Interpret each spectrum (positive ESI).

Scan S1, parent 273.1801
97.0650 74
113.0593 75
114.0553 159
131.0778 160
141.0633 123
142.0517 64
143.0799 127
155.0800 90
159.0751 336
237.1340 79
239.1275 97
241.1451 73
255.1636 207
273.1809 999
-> Ion formula probably C13H25N2O4+. This scan alone may not settle the call. Retention time: 137 s.

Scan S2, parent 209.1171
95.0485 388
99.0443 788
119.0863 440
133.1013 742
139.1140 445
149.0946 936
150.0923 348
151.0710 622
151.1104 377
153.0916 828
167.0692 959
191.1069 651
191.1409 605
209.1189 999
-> Ion formula C12H17O3+; adduct and structure open. Retention time: 138 s.

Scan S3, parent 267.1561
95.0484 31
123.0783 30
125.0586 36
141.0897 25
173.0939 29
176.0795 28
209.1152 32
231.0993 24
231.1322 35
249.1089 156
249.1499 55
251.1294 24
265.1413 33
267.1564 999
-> Ion formula probably C13H24NaO4+. This scan alone may not settle the call. Retention time: 139 s.
